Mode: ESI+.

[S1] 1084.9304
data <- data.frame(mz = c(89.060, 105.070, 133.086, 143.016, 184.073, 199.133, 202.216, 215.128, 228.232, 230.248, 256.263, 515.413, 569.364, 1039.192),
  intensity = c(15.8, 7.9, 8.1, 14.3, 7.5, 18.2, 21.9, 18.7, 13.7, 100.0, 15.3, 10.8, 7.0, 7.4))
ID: Low-mass fragments fit 105.070 C8H9+, 89.060 C4H9O2+. Collision energy 25.

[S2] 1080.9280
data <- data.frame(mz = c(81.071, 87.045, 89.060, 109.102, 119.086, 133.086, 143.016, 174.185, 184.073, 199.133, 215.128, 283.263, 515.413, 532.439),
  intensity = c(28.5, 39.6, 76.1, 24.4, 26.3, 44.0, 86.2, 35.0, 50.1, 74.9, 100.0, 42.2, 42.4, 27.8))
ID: Low-mass fragments fit 109.102 C8H13+, 89.060 C4H9O2+, 87.045 C4H7O2+, 81.071 C6H9+. Collision energy 25.

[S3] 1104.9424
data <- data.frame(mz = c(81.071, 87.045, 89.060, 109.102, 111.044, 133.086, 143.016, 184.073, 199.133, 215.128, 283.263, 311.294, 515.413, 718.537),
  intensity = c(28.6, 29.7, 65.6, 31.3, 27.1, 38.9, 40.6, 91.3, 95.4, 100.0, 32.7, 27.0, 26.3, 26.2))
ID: Low-mass fragments fit 111.044 C6H7O2+, 109.102 C8H13+, 89.060 C4H9O2+, 87.045 C4H7O2+, 81.071 C6H9+. Collision energy 25.

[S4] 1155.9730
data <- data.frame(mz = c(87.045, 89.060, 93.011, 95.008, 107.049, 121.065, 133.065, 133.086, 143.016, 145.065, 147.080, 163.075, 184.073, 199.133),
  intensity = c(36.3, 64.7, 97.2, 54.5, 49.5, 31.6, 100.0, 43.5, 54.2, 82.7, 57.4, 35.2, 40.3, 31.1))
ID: Low-mass fragments fit 107.049 C7H7O+, 89.060 C4H9O2+, 87.045 C4H7O2+. Collision energy 25.

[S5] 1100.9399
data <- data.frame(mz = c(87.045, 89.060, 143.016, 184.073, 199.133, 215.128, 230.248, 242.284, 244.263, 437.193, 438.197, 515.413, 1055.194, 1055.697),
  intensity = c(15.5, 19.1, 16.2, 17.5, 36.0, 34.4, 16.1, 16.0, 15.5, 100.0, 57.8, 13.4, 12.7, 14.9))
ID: Low-mass fragments fit 89.060 C4H9O2+, 87.045 C4H7O2+. Collision energy 25.

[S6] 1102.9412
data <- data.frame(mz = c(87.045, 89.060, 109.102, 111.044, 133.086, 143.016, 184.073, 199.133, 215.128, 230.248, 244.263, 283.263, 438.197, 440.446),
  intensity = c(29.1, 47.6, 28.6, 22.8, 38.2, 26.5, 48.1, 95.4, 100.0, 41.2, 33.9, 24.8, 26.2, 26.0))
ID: Low-mass fragments fit 111.044 C6H7O2+, 109.102 C8H13+, 89.060 C4H9O2+, 87.045 C4H7O2+. Collision energy 25.

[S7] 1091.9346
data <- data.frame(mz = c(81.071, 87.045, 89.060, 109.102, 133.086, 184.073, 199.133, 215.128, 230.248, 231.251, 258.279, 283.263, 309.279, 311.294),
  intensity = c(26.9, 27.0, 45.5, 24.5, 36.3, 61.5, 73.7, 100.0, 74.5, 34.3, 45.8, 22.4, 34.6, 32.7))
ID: Low-mass fragments fit 109.102 C8H13+, 89.060 C4H9O2+, 87.045 C4H7O2+, 81.071 C6H9+. Collision energy 25.

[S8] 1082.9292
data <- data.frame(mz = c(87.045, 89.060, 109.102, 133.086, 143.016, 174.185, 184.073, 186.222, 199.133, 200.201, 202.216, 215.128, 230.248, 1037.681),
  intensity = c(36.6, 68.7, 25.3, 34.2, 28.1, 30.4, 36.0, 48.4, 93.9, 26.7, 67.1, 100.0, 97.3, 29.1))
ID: Low-mass fragments fit 109.102 C8H13+, 89.060 C4H9O2+, 87.045 C4H7O2+. Collision energy 25.

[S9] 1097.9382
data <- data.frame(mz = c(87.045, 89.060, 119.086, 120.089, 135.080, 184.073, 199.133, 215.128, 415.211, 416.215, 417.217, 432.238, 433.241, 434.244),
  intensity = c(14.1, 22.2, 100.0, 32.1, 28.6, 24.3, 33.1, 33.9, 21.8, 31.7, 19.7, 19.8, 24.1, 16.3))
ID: Low-mass fragments fit 89.060 C4H9O2+, 87.045 C4H7O2+. Collision energy 25.

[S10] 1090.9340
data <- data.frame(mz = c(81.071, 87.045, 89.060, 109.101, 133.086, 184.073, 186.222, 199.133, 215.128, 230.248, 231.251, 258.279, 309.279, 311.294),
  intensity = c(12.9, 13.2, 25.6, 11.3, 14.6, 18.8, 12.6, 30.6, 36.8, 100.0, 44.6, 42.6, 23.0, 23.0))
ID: Low-mass fragments fit 109.101 C8H13+, 89.060 C4H9O2+, 87.045 C4H7O2+, 81.071 C6H9+. Collision energy 25.

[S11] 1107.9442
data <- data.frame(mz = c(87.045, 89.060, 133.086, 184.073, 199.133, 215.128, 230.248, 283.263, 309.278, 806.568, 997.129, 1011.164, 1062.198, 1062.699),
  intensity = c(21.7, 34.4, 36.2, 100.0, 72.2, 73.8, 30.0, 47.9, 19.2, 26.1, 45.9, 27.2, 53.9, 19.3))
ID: Low-mass fragments fit 89.060 C4H9O2+, 87.045 C4H7O2+. Collision energy 25.

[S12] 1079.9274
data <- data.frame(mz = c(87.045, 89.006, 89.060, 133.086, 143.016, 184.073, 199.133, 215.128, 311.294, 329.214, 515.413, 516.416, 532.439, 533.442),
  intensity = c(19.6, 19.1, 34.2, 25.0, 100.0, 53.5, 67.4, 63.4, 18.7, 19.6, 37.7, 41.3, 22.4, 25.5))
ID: Low-mass fragments fit 89.060 C4H9O2+, 87.045 C4H7O2+. Collision energy 25.

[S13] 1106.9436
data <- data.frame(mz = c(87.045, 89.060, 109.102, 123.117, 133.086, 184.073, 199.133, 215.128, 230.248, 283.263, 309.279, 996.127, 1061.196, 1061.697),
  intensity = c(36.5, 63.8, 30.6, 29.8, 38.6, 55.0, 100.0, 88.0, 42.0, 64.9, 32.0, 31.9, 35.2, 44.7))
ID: Low-mass fragments fit 109.102 C8H13+, 89.060 C4H9O2+, 87.045 C4H7O2+. Collision energy 25.

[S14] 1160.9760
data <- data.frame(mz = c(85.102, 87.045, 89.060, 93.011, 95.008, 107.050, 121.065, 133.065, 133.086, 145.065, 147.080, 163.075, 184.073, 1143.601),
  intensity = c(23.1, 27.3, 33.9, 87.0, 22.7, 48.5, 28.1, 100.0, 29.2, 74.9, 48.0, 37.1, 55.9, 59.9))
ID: Low-mass fragments fit 107.050 C7H7O+, 89.060 C4H9O2+, 87.045 C4H7O2+, 85.102 C6H13+. Collision energy 25.

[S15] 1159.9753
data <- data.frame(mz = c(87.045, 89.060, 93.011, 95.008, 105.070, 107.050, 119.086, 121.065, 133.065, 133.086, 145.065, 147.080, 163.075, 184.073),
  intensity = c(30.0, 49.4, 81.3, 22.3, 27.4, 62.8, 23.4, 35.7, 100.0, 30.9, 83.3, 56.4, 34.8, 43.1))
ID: Low-mass fragments fit 107.050 C7H7O+, 105.070 C8H9+, 89.060 C4H9O2+, 87.045 C4H7O2+. Collision energy 25.

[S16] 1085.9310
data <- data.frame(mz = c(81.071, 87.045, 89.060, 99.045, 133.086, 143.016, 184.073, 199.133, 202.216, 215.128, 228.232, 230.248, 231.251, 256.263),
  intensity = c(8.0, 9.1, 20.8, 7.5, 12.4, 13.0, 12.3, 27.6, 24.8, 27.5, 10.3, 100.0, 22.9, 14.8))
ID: Low-mass fragments fit 99.045 C5H7O2+, 89.060 C4H9O2+, 87.045 C4H7O2+, 81.071 C6H9+. Collision energy 25.

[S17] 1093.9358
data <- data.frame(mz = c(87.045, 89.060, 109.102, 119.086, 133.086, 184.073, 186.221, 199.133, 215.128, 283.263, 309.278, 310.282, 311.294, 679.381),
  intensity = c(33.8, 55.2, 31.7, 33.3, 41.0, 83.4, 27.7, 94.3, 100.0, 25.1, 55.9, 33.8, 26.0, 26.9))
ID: Low-mass fragments fit 109.102 C8H13+, 89.060 C4H9O2+, 87.045 C4H7O2+. Collision energy 25.

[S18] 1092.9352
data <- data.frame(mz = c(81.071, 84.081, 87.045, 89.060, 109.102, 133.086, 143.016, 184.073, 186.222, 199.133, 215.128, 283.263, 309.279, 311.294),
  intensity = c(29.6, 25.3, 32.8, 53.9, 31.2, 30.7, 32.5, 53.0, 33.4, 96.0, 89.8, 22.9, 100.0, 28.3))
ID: Low-mass fragments fit 109.102 C8H13+, 89.060 C4H9O2+, 87.045 C4H7O2+, 84.081 C5H10N+, 81.071 C6H9+. Collision energy 25.

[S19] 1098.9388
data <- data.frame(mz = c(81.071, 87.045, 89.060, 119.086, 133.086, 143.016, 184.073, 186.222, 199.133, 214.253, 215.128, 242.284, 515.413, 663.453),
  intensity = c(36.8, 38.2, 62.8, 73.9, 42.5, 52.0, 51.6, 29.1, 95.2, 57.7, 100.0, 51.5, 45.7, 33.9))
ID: Low-mass fragments fit 89.060 C4H9O2+, 87.045 C4H7O2+, 81.071 C6H9+. Collision energy 25.

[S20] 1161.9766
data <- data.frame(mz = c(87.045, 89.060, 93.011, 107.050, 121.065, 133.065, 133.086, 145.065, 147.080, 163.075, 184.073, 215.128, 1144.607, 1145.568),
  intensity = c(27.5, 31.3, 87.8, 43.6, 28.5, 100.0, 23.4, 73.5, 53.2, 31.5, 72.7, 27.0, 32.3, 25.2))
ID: Low-mass fragments fit 107.050 C7H7O+, 89.060 C4H9O2+, 87.045 C4H7O2+. Collision energy 25.

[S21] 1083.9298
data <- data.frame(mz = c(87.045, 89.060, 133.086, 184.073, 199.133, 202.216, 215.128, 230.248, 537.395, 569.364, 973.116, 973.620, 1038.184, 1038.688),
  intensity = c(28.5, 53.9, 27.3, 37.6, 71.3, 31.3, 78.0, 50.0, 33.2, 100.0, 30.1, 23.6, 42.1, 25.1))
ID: Low-mass fragments fit 89.060 C4H9O2+, 87.045 C4H7O2+. Collision energy 25.

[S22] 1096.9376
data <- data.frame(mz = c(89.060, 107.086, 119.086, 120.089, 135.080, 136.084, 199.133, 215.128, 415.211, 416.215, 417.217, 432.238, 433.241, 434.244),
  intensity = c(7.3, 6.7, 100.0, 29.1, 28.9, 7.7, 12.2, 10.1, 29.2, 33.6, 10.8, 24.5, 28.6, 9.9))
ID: Low-mass fragments fit 107.086 C8H11+, 89.060 C4H9O2+. Collision energy 25.

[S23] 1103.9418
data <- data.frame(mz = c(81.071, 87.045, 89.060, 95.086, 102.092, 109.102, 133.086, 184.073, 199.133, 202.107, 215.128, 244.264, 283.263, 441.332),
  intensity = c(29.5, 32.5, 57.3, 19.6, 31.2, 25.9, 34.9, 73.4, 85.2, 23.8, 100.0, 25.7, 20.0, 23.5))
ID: Low-mass fragments fit 109.102 C8H13+, 102.092 C5H12NO+, 95.086 C7H11+, 89.060 C4H9O2+, 87.045 C4H7O2+, 81.071 C6H9+. Collision energy 25.

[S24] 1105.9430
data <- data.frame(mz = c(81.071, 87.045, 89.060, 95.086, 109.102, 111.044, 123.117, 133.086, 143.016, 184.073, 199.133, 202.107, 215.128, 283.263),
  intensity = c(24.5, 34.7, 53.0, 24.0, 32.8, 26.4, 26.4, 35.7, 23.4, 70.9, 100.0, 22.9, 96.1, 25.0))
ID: Low-mass fragments fit 111.044 C6H7O2+, 109.102 C8H13+, 95.086 C7H11+, 89.060 C4H9O2+, 87.045 C4H7O2+, 81.071 C6H9+. Collision energy 25.

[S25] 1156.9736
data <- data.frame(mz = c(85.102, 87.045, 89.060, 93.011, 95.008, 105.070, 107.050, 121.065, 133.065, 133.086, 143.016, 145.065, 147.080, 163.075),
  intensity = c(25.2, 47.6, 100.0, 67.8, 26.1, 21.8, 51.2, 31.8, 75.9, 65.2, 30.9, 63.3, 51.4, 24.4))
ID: Low-mass fragments fit 107.050 C7H7O+, 105.070 C8H9+, 89.060 C4H9O2+, 87.045 C4H7O2+, 85.102 C6H13+. Collision energy 25.

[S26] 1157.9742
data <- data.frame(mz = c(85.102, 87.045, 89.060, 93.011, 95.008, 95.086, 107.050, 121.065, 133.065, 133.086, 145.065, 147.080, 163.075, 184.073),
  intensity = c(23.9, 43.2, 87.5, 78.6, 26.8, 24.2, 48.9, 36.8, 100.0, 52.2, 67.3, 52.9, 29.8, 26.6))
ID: Low-mass fragments fit 107.050 C7H7O+, 95.086 C7H11+, 89.060 C4H9O2+, 87.045 C4H7O2+, 85.102 C6H13+. Collision energy 25.

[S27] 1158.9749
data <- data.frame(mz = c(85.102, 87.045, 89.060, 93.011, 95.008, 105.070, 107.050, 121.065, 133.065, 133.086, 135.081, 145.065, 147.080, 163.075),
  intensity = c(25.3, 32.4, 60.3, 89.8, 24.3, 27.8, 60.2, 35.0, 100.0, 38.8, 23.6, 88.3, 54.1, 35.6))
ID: Low-mass fragments fit 107.050 C7H7O+, 105.070 C8H9+, 89.060 C4H9O2+, 87.045 C4H7O2+, 85.102 C6H13+. Collision energy 25.

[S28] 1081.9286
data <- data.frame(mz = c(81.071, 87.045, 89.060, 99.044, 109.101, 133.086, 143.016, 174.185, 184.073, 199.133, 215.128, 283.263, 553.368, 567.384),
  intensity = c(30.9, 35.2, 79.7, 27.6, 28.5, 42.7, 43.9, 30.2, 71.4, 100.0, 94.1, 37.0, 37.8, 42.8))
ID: Low-mass fragments fit 109.101 C8H13+, 99.044 C5H7O2+, 89.060 C4H9O2+, 87.045 C4H7O2+, 81.071 C6H9+. Collision energy 25.

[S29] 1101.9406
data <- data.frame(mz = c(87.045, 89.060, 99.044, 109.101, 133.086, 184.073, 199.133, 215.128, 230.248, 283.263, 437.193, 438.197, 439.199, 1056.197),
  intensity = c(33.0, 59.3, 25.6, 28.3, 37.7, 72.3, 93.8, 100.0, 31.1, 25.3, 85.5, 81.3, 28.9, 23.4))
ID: Low-mass fragments fit 109.101 C8H13+, 99.044 C5H7O2+, 89.060 C4H9O2+, 87.045 C4H7O2+. Collision energy 25.

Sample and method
Organism: Mus musculus
Instrument: Thermo Q Exactive Plus Orbitrap
Study design: Mice were orally gavaged weekly for 12 weeks with 50 nm nanoplastic or 500 nm microplastic polystyrene particles, or PBS as control. Liver lipidomics was used to assess changes in hepatic lipid metabolism after particle ingestion.
Treatment: vehicle (PBS)
Material: liver
Time: 12 weeks
This injection: condition: PBS; chromatography: None (Direct infusion)
Study: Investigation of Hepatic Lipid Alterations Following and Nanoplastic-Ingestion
